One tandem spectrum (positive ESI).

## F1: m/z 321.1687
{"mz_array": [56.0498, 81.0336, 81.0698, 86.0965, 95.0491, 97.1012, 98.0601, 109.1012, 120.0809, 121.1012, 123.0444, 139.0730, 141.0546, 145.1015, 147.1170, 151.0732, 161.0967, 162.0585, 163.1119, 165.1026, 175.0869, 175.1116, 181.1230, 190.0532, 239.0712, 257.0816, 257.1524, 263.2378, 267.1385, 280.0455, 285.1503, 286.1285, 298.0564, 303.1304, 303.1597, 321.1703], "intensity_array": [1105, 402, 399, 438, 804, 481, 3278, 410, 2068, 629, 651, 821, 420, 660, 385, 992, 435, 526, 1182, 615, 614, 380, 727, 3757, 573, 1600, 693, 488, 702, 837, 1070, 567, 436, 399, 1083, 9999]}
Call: Losses from the precursor: CH2O2 + H2O to 257.1524, C6H10O4 to 175.1116. Small ions: 165.1026 C9H13N2O+, 163.1119 C11H15O+, 147.1170 C11H15+, 145.1015 C11H13+, 141.0546 C7H9O3+, 123.0444 C7H7O2+, 121.1012 C9H13+, 120.0809 C8H10N+, 109.1012 C8H13+, 98.0601 C5H8NO+, 97.1012 C7H13+, 95.0491 C6H7O+, 86.0965 C5H12N+, 81.0698 C6H9+, 81.0336 C5H5O+, 56.0498 C3H6N+. No confident formula. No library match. It comes off at 2.4 min.

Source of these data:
Sample origin: Alternaria
Acquired on: Q Exactive
Method: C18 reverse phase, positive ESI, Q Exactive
Material: fungal culture extract
Extract: ethyl acetate
Time: 3 weeks
Title: Chemical and Genetic Fungal Diversity
